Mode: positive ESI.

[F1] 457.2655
86.097,"16"[C5H12N+] 110.069,"5" 116.045,"5"[C3H6N3O2+] 127.088,"5" 129.066,"4"[C5H9N2O2+] 171.113,"5"[C8H15N2O2+] 185.164,"12"[C10H21N2O+] 199.177,"6" 213.156,"5" 227.111,"5"[C8H19O7+]
245.114,"100"[C10H17N2O5+] 246.117,"18" 247.122,"4" 281.149,"6"[C14H21N2O4+] 295.179,"4"[C19H23N2O+] 310.210,"6"[C16H28N3O3+] 371.176,"7" 371.673,"6" 414.220,"7"[C19H32N3O7+] 441.236,"5"[C20H33N4O7+]
ID: Best ion formula, uncertain: C21H37N4O7+. tR 124 s.

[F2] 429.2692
86.060,"8"[C4H8NO+] 86.095,"19"[C5H12N+] 173.091,"8"[C7H13N2O3+] 199.183,"15" 203.101,"100"[C8H15N2O4+] 204.105,"11" 241.072,"5" 363.201,"4"[C18H27N4O4+] 367.184,"8" 367.684,"6"
416.224,"5" 427.225,"5"
ID: Best ion formula, uncertain: C20H37N4O6+. A better scan would help confirm this. tR 123 s.

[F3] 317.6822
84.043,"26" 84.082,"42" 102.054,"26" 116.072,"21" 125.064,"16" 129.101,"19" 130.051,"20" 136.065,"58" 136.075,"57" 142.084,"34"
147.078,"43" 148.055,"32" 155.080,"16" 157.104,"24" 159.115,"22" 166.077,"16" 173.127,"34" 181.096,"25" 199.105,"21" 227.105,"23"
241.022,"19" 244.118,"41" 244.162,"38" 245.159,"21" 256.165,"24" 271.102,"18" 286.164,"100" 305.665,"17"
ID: Small ions: 102.054 C4H8NO2+, 84.082 C5H10N+. Often a marker: 84.082 (lysine or pipecolate immonium); isomers are possible. Formula: undetermined. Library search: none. tR 113 s.

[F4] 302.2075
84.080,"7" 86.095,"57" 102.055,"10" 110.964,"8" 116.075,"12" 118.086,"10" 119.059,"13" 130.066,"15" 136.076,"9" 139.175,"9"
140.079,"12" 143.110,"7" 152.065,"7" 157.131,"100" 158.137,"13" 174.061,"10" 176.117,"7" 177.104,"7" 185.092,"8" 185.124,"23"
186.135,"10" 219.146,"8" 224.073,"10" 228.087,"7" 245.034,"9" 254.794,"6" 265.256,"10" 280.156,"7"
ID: Ion formula C14H28N3O4+; adduct and structure open. A better scan would help confirm this. Some main peaks are unassigned, so the spectrum may be mixed. tR 114 s.

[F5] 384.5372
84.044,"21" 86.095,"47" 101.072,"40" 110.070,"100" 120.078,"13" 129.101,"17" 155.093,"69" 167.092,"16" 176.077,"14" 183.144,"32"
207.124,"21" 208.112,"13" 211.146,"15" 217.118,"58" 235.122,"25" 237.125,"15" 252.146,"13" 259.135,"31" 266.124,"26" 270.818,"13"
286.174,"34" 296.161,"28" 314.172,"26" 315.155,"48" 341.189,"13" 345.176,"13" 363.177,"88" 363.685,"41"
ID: Formula: undetermined. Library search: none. tR 130 s.

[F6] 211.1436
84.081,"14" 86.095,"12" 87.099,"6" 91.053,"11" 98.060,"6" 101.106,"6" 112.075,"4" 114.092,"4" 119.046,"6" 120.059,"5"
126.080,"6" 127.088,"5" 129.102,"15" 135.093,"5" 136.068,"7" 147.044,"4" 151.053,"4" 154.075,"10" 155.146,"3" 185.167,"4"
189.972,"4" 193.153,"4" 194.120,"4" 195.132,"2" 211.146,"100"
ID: Candidate ion formulas, none certain: C11H19N2O2+ (score 0.81, explains 41%). Under C11H19N2O2+: peaks explained: 129.102 C6H13N2O+, 114.092 C6H12NO+, 112.075 C6H10NO+, 98.060 C5H8NO+, 91.053 C7H7+, 86.095 C5H12N+, 84.081 C5H10N+. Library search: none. tR 126 s.

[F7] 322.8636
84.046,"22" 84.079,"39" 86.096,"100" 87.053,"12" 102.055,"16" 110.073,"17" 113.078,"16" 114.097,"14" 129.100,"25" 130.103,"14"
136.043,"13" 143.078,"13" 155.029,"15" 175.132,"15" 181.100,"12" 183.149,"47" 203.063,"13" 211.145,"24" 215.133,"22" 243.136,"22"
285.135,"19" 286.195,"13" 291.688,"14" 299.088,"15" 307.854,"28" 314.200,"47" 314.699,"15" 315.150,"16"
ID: Small ions: 102.055 C4H8NO2+, 86.096 C5H12N+. Often a marker: 86.096 (leucine or isoleucine immonium); isomers are possible. Formula: undetermined. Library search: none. tR 128 s.

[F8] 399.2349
84.043,"5" 86.098,"7" 87.100,"3" 112.088,"8" 113.073,"3" 115.087,"7"[C5H11N2O+] 123.056,"3"[C6H7N2O+] 130.049,"2"[C5H8NO3+] 132.102,"3"[C6H14NO2+] 168.082,"3"[C12H10N+]
179.094,"5" 181.026,"3" 181.096,"6"[C9H13N2O2+] 187.145,"2"[C9H19N2O2+] 190.109,"3" 209.098,"5" 227.100,"3" 253.181,"3" 254.131,"3" 268.138,"4"[C11H18N5O3+]
280.116,"3"[C14H18NO5+] 286.161,"13"[C12H22N4O4+•] 287.163,"2" 325.108,"6" 335.153,"3" 363.183,"3" 376.793,"3" 399.237,"100"[C17H31N6O5+ (precursor)]
ID: Likely formula C17H30N6O5 ([M+H]+, ion C17H31N6O5+). A better scan would help confirm this. tR 118 s.

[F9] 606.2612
86.099,"18" 102.056,"18" 140.070,"28"[C7H10NO2+] 172.057,"17" 181.055,"17" 185.095,"20"[C13H13O+] 187.107,"14"[C8H15N2O3+] 197.124,"15"[C5H17N4O4+] 199.075,"15"[C13H11O2+] 203.100,"54"
217.082,"31"[C8H13N2O5+] 225.123,"16"[C11H17N2O3+] 231.100,"70"[C14H15O3+] 243.134,"21"[C11H19N2O4+] 245.075,"99"[C9H13N2O6+] 246.077,"14" 346.123,"100"[C13H20N3O8+] 348.127,"14" 358.152,"30" 374.123,"23"
376.170,"96"[C15H26N3O8+] 447.169,"20"[C17H27N4O10+] 457.171,"22" 475.165,"66"[C18H27N4O11+] 476.160,"18"[C17H26N5O11+] 506.217,"14"[C20H34N4O11+•] 568.679,"22" 606.263,"97"[C24H40N5O13+ (precursor)]
ID: Likely formula C24H39N5O13 ([M+H]+, ion C24H40N5O13+). A better scan would help confirm this. tR 114 s.

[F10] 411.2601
84.043,"9"[C4H6NO+] 86.096,"5"[C5H12N+] 116.070,"17"[C5H10NO2+] 155.084,"5"[C12H11+] 156.084,"4" 171.148,"5"[C9H19N2O+] 183.118,"6" 199.145,"15"[C10H19N2O2+] 213.123,"100"[C10H17N2O3+] 214.127,"14"
229.167,"5" 268.088,"4" 271.023,"4" 297.097,"4" 311.096,"4" 343.122,"4" 343.207,"6" 352.888,"6" 403.181,"4"
ID: Likely formula C20H34N4O5 ([M+H]+, ion C20H35N4O5+). tR 109 s.
Possible structures for C20H34N4O5 [M+H]+ (probability): 38% CC(C)C(N)C(=O)NC(C(=O)N1CCCC1C(=O)N1CCCC1C(=O)O)C(C)C; 3% CC(C)C(N)C(=O)N1CCCC1C(=O)OC(=O)C1CCCN1C(=O)C(N)C(C)C; 59% other

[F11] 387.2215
86.058,"10" 110.072,"11" 127.085,"11" 129.102,"7"[C6H13N2O+] 131.086,"7"[C10H11+] 136.078,"8" 155.080,"12"[C7H11N2O2+] 157.113,"8" 173.087,"6" 188.094,"7"
201.130,"7" 210.142,"8" 211.141,"7" 213.161,"9" 229.153,"100"[C11H21N2O3+] 230.167,"16" 234.148,"8"[C14H20NO2+] 256.137,"19" 257.138,"7" 286.177,"18"
287.090,"9" 287.152,"8" 287.173,"8" 341.076,"7" 365.175,"7" 368.210,"7" 377.256,"7" 387.225,"33"[C17H31N4O6+ (precursor)]
ID: Likely formula C17H30N4O6 ([M+H]+, ion C17H31N4O6+). A better scan would help confirm this. tR 122 s.

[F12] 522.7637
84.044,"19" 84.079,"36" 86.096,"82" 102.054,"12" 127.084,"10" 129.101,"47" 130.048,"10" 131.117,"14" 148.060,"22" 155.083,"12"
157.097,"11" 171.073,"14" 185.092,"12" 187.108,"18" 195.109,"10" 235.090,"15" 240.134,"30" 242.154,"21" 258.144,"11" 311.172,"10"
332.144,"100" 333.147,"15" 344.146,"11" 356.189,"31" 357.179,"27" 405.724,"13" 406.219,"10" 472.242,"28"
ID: Small ions: 102.054 C4H8NO2+, 86.096 C5H12N+, 84.079 C5H10N+, 84.044 C4H6NO+. Often a marker: 86.096 (leucine or isoleucine immonium), 84.079 (lysine or pipecolate immonium), 84.044 (glutamate or glutamine fragment); isomers are possible. Formula: undetermined. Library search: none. tR 128 s.

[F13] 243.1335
84.044,"58"[C4H6NO+] 86.009,"6" 86.097,"65"[C5H12N+] 87.099,"8" 102.048,"11" 111.095,"7" 112.025,"10"[C4H4N2O2+•] 116.933,"10" 130.095,"5" 150.975,"8"
155.157,"7" 168.075,"8" 197.129,"100"[C10H17N2O2+] 198.122,"8" 199.120,"7" 225.124,"47"[C11H17N2O3+]
ID: Likely formula C11H18N2O4 ([M+H]+, ion C11H19N2O4+). Class: Carboxylic acids and derivatives. tR 119 s.
Possible structures for C11H18N2O4 [M+H]+ (probability): 7% 3-(5-butan-2-yl-3,6-dioxopiperazin-2-yl)propanoic acid, CCC(C)C1NC(=O)C(CCC(=O)O)NC1=O; 6% PyroglutamylIsoleucine, CCC(C)C(NC(=O)C1CCC(=O)N1)C(=O)O; 5% Pyroglutamylleucine, CC(C)CC(NC(=O)C1CCC(=O)N1)C(=O)O; 82% other

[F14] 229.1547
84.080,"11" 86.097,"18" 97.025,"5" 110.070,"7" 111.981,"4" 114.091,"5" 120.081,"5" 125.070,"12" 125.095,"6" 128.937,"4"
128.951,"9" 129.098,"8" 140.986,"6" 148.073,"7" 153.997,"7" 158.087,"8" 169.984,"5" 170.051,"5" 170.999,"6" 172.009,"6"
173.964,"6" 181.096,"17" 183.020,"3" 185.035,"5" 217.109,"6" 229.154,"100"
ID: Best ion formula, uncertain: C11H21N2O3+. tR 120 s.

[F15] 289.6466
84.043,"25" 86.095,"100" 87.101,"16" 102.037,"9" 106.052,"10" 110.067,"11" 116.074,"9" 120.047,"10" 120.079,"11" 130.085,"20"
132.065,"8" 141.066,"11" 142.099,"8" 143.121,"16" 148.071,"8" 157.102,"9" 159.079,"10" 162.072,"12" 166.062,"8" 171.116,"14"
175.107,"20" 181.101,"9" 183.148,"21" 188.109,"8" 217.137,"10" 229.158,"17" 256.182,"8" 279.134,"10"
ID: Small ions: 86.095 C5H12N+. Often a marker: 86.095 (leucine or isoleucine immonium); isomers are possible. Formula: undetermined. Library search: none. tR 130 s.

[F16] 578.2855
110.070,"8"[C5H8N3+] 120.047,"64"[C4H10NOS+] 130.086,"12"[C6H12NO2+] 141.067,"6"[C6H9N2O2+] 148.043,"33"[C5H10NO2S+] 155.091,"6" 175.108,"6"[C7H15N2O3+] 185.091,"13"[C8H13N2O3+] 203.102,"8"[C8H15N2O4+] 217.117,"10"[C9H17N2O4+]
229.154,"100"[C11H21N2O3+] 230.157,"11" 249.095,"6" 312.193,"10" 314.172,"38" 315.176,"9" 332.128,"37"[C13H22N3O5S+] 333.129,"6" 350.138,"86"[C13H24N3O6S+] 351.145,"10"
376.188,"67" 377.192,"14" 419.716,"9" 514.287,"16" 560.278,"9" 575.278,"9" 576.297,"17" 578.285,"46"[C24H44N5O9S+ (precursor)]
ID: Likely formula C24H43N5O9S ([M+H]+, ion C24H44N5O9S+). tR 129 s.
Possible structures for C24H43N5O9S [M+H]+ (probability): 7% CC(C)CC(NC(=O)C1CCCN1C(=O)C(CCS(C)=O)NC(=O)C(NC(=O)C(N)C(C)O)C(C)O)C(=O)O (in silico); 3% CCC(C)C(NC(=O)C1CCCN1C(=O)C(CCS(C)=O)NC(=O)C(NC(=O)C(N)C(C)O)C(C)O)C(=O)O (in silico); 90% other

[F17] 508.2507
86.061,"4"[C4H8NO+] 86.097,"5"[C5H12N+] 93.043,"2" 94.049,"2"[C2H8NO3+] 110.070,"39"[C5H8N3+] 155.078,"3" 169.064,"4"[C12H9O+] 169.100,"4"[C13H13+] 169.134,"2"[C9H17N2O+] 175.080,"2"
197.126,"2" 209.104,"4"[C11H15NO3+•] 213.121,"5" 227.113,"12" 304.115,"2" 310.173,"7" 344.192,"2"[C14H26N5O5+] 391.212,"8" 407.230,"3"[C20H31N4O5+] 419.204,"8"[C19H27N6O5+]
420.203,"3" 437.198,"4"[C20H29N4O7+] 506.299,"4" 508.252,"100"[C22H34N7O7+ (precursor)]
ID: Best ion formula, uncertain: C22H34N7O7+. A better scan would help confirm this. tR 126 s.

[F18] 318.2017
86.096,"14"[C5H12N+] 102.054,"4"[C4H8NO2+] 132.100,"6" 159.112,"100"[C7H15N2O2+] 160.117,"4" 187.108,"39"[C8H15N2O3+] 188.110,"4"
ID: Best ion formula, uncertain: C14H28N3O5+. tR 123 s.

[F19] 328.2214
84.082,"6" 86.097,"34"[C5H12N+] 99.055,"5"[C4H7N2O+] 110.069,"20" 116.070,"88"[C5H10NO2+] 117.075,"8" 126.043,"7" 129.101,"6" 146.057,"9"[C4H8N3O3+] 147.110,"7"
149.061,"7" 173.096,"6"[C12H13O+] 185.164,"100"[C10H21N2O+] 188.068,"8" 209.047,"7" 211.141,"8" 213.162,"37" 229.159,"6" 241.107,"6" 242.087,"6"
255.044,"7" 259.096,"6" 285.050,"8" 285.109,"7" 285.288,"6" 305.064,"8" 310.155,"7" 328.223,"6"[C16H30N3O4+ (precursor)]
ID: Likely formula C16H29N3O4 ([M+H]+, ion C16H30N3O4+). Class: Carboxylic acids and derivatives. tR 116 s.
Possible structures for C16H29N3O4 [M+H]+ (probability): 18% Ile-Val-Pro, CCC(C)C(N)C(=O)NC(C(=O)N1CCCC1C(=O)O)C(C)C; 13% Leu-Val-Pro, CC(C)CC(N)C(=O)NC(C(=O)N1CCCC1C(=O)O)C(C)C; 12% Val-Ile-Pro, CCC(C)C(NC(=O)C(N)C(C)C)C(=O)N1CCCC1C(=O)O; 12% Val-Leu-Pro, CC(C)CC(NC(=O)C(N)C(C)C)C(=O)N1CCCC1C(=O)O; 45% other

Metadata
Organism listed for the study: Homo sapiens
Instrument: maXis
Preparation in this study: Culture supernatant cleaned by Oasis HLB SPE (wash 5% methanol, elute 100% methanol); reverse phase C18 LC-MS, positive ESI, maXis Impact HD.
Medium: reinforced clostridial medium
Extract: SPE, 100% methanol elution
Material: culture supernatant
Setting: aerobic
Strain: Enterococcus faecalis TUSoD Ef11
Method: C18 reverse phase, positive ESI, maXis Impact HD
Project: HMP cultures full set
Keywords: bacteria, cultures, gut
